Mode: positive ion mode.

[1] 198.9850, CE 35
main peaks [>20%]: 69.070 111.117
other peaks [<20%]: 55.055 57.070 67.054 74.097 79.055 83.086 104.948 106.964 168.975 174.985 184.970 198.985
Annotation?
No formula scored well. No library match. The spectrum may be mixed. Retention time: 774 s.

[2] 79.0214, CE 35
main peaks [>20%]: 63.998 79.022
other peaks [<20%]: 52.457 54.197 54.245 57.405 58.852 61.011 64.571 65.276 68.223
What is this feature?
Dimethyl sulfoxide, C[S+](C)[O-]; C2H6OS, [M+H]+. No standard was run. Retention time: 776 s.
Chance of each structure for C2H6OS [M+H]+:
  Dimethyl sulfoxide, C[S+](C)[O-] (0.90)
  not listed (0.10)
Assigned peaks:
  61.011 C2H5S+ loss of H2O
  79.022 precursor

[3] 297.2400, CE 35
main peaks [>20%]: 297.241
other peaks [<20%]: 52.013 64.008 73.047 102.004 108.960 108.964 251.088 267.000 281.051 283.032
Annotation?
Composition C16H34NaO3+; not identified further. This ion alone may not settle the call. Retention time: 777 s.

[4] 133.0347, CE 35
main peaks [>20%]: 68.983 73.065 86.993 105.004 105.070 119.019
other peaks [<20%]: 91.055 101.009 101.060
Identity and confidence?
Probably not a sample metabolite as such: magnesium adduct ion, MgC3H9O4+. The spectrum may be mixed. Retention time: 777 s.

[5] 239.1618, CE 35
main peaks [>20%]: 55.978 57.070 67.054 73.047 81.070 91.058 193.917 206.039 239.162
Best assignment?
Reads as siloxane background ion. A better scan would help confirm this. The spectrum may be mixed. Retention time: 777 s.

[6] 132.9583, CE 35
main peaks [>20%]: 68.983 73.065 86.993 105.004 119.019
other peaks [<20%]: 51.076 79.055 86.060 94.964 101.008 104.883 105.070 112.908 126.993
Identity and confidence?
No formula scored well. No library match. Retention time: 779 s.

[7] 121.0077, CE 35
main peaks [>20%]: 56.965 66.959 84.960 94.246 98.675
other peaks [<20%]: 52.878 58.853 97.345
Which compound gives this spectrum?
Probably not a sample metabolite as such: calcium adduct ion, CaC4H5N2+. A better scan would help confirm this. The spectrum may be mixed. Retention time: 781 s.

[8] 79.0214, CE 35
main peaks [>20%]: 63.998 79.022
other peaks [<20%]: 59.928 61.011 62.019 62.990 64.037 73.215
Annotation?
Likely Dimethyl sulfoxide, C[S+](C)[O-] or a close isomer (C2H6OS, [M+H]+). Retention time: 781 s.
Chance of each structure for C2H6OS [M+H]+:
  Dimethyl sulfoxide, C[S+](C)[O-] (0.39)
  not listed (0.61)
Assigned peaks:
  61.011 C2H5S+ loss of H2O
  62.990 CH3OS+ loss of CH4
  79.022 precursor

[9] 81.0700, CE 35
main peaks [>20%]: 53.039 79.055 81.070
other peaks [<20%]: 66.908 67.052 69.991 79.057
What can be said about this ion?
Composition C6H9+; not identified further. A better scan would help confirm this. Retention time: 784 s.

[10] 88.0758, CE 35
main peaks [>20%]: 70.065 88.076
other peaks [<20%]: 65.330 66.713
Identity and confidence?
Likely formula C4H9NO ([M+H]+, ion C4H10NO+). A better scan would help confirm this. Retention time: 785 s.
Chance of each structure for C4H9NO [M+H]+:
  Morpholine, C1COCCN1 (0.29)
  2-(1-Aziridinyl)ethanol, OCCN1CC1 (0.14)
  not listed (0.57)
Assigned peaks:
  70.065 C4H8N+ loss of H2O
  88.076 precursor

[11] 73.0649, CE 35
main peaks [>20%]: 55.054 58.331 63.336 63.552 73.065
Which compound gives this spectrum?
Composition C4H9O+; not identified further. A better scan would help confirm this. Retention time: 785 s.

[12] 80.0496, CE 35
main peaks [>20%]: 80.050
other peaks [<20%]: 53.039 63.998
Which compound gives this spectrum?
Ion formula probably C5H6N+. Retention time: 786 s.
Assigned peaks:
  53.039 C4H5+ loss of HCN
  80.050 precursor

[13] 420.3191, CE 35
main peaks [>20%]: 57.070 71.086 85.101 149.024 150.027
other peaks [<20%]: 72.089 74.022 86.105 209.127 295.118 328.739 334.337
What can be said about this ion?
Tentatively Diisononyl phthalate, CC(C)CCCCCCOC(=O)c1ccccc1C(=O)OCCCCCCC(C)C or a related isomer (C26H42O4, [M+H]+). The selected precursor is its M+1 isotope peak. Retention time: 786 s.

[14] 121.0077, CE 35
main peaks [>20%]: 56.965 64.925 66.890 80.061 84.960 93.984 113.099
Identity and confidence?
Reads as inorganic or metal-containing ion. The spectrum may be mixed. Retention time: 787 s.

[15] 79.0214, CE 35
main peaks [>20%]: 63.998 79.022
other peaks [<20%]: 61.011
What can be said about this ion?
Dimethyl sulfoxide, C[S+](C)[O-]; C2H6OS, [M+H]+. No standard was run. Retention time: 788 s.
Chance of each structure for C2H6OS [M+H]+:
  Dimethyl sulfoxide, C[S+](C)[O-] (0.90)
  not listed (0.10)
Assigned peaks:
  61.011 C2H5S+ loss of H2O
  79.022 precursor

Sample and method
Source: Vibrio cholerae
Acquired on: Thermo Fusion Orbitrap
Method: rp pos
Material: bacterial cells
Strain: N16961 background
Sample: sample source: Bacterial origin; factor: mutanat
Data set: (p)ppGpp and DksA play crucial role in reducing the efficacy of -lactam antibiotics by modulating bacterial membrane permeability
